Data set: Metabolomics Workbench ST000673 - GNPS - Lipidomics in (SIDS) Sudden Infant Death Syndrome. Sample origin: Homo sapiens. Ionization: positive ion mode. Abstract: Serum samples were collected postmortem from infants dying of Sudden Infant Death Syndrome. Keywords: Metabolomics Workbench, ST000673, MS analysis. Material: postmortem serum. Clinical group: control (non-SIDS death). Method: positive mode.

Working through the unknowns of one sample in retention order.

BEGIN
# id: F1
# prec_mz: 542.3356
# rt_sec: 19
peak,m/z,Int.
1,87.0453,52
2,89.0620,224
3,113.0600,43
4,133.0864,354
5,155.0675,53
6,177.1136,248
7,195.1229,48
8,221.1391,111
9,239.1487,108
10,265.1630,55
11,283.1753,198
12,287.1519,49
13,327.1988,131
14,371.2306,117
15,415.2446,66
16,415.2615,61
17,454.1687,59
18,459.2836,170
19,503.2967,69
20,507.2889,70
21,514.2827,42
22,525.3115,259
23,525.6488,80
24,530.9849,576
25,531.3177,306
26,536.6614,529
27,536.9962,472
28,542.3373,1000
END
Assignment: Mass differences fit NH3 to 525.3115. By mass alone: 133.0864 C6H13O3+. Often a marker: 133.0864 (polyethylene glycol unit); isomers are possible.

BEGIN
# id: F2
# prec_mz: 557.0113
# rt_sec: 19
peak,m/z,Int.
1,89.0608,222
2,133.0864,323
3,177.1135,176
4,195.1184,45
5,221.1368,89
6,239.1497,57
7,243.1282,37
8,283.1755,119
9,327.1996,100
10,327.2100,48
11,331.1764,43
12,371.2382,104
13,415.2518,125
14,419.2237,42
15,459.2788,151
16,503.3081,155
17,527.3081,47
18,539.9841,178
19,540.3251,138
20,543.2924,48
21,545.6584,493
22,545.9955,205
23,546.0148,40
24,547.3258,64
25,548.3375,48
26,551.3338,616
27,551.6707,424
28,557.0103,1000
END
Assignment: Mass differences fit NH3 to 539.9841. By mass alone: 133.0864 C6H13O3+, 89.0608 C4H9O2+. Often a marker: 133.0864 (polyethylene glycol unit), 89.0608 (polyethylene glycol unit); isomers are possible.

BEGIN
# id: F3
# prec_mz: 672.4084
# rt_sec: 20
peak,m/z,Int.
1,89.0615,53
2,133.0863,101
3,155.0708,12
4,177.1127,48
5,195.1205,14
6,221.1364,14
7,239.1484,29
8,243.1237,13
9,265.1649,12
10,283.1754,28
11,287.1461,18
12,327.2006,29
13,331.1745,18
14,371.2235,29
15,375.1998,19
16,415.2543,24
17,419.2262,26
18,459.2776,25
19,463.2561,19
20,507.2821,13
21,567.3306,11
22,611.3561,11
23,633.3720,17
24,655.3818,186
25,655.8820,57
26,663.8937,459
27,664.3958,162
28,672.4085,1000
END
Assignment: Mass differences fit NH3 to 655.3818. By mass alone: 133.0863 C6H13O3+. Often a marker: 133.0863 (polyethylene glycol unit); isomers are possible.

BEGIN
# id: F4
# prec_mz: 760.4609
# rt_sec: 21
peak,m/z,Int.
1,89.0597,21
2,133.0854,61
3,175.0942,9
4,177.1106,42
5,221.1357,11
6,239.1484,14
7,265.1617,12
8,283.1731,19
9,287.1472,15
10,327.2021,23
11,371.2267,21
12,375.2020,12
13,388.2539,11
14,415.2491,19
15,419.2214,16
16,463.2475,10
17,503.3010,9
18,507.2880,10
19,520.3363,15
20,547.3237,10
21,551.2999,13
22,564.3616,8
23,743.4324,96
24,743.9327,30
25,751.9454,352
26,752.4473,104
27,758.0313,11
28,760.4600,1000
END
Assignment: Mass differences fit NH3 to 743.4324. By mass alone: 89.0597 C4H9O2+.

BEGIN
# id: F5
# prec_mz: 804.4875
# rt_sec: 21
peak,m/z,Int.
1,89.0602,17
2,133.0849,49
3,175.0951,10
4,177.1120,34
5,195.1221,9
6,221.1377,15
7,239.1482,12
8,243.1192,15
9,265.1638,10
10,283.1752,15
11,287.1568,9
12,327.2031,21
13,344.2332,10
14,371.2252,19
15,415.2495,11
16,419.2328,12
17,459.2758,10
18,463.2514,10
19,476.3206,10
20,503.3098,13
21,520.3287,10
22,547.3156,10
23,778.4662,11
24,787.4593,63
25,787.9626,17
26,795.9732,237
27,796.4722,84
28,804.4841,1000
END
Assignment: Mass differences fit NH3 to 787.4593. By mass alone: 89.0602 C4H9O2+.

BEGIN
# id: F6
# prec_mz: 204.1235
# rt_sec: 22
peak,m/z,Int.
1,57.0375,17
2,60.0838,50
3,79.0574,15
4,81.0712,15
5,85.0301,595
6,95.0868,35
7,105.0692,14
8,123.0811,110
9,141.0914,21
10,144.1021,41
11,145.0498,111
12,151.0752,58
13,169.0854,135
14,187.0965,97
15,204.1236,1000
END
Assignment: Likely Acetylcarnitine, CC(=O)OC(CC(=O)O)C[N+](C)(C)C (C9H18NO4, [M]+).

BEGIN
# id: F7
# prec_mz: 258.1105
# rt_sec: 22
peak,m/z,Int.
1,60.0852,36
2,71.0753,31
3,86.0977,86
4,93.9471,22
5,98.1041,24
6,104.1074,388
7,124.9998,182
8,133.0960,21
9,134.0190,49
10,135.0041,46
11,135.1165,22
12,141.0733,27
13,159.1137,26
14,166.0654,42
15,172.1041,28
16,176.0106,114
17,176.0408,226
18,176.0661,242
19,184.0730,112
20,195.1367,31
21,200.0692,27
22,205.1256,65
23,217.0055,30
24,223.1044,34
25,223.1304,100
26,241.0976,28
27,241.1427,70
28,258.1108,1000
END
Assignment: Composition C8H21NO6P+; not identified further.

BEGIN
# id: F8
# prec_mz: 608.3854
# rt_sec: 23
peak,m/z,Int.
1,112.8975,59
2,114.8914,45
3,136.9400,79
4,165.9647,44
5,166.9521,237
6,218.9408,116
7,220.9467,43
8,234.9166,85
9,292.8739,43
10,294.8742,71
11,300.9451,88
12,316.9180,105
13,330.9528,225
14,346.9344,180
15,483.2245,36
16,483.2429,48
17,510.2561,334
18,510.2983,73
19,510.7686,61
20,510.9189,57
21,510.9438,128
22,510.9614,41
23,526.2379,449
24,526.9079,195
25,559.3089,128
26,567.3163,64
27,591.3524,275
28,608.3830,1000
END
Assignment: Ion formula probably C26H58NO14+. The call may need more than this one scan.

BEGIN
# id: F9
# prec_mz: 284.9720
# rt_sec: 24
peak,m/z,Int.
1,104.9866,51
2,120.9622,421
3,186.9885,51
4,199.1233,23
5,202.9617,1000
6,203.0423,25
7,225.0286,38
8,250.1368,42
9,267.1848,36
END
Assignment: Reads as inorganic or metal-containing ion.

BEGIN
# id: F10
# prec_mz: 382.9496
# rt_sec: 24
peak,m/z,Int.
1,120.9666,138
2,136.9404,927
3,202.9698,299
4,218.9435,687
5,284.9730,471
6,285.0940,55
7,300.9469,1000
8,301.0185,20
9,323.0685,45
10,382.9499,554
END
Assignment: Reads as inorganic or metal-containing ion.

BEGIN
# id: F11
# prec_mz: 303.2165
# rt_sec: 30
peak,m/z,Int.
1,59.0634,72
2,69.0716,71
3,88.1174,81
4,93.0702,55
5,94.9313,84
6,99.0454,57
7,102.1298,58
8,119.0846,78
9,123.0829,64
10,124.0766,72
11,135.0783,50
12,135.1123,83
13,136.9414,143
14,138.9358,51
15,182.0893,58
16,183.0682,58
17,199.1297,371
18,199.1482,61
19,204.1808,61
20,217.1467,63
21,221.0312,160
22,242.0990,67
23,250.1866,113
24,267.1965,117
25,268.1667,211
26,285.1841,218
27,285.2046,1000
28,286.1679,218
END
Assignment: Mass differences fit 2 H2O to 267.1965. By mass alone: 124.0766 C7H10NO+, 93.0702 C7H9+.

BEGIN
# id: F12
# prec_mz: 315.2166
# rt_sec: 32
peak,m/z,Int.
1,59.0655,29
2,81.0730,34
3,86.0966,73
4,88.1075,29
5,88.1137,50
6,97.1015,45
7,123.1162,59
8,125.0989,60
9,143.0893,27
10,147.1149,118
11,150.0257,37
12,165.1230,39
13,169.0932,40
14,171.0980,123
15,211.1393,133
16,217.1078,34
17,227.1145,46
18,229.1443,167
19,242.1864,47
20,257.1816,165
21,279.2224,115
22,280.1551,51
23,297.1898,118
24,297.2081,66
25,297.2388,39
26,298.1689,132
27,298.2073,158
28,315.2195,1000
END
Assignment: By mass alone: 165.1230 C6H17N2O3+, 123.1162 C9H15+, 97.1015 C7H13+, 86.0966 C5H12N+. Often a marker: 86.0966 (leucine or isoleucine immonium); isomers are possible.

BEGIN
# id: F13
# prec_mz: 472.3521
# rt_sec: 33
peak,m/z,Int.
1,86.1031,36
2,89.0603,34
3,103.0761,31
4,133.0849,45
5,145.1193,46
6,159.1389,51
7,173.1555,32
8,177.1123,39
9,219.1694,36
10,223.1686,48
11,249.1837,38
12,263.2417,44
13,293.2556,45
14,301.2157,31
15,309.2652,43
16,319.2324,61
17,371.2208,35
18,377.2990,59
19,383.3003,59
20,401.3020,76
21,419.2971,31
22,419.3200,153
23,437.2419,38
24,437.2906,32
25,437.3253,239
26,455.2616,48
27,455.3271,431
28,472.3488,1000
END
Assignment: Mass differences fit NH3 to 455.3271. By mass alone: 159.1389 C9H19O2+, 103.0761 C5H11O2+, 89.0603 C4H9O2+.

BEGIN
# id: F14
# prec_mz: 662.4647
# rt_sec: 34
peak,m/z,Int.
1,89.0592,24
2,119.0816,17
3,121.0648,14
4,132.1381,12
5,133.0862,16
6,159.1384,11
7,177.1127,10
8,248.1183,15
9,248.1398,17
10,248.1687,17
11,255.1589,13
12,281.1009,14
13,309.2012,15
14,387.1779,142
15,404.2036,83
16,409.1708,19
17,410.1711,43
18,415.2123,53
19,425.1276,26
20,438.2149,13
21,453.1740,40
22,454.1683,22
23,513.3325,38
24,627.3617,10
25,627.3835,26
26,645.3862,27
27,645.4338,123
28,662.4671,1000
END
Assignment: By mass alone: 159.1384 C9H19O2+, 132.1381 C7H18NO+, 119.0816 C4H11N2O2+, 89.0592 C4H9O2+. Often a marker: 89.0592 (polyethylene glycol unit); isomers are possible.

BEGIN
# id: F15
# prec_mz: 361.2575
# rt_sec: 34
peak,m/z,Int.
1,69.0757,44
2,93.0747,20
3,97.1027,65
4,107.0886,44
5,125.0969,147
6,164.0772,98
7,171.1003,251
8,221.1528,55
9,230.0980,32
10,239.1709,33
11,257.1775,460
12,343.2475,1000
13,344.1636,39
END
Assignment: Mass differences fit H2O to 343.2475. By mass alone: 125.0969 C8H13O+.
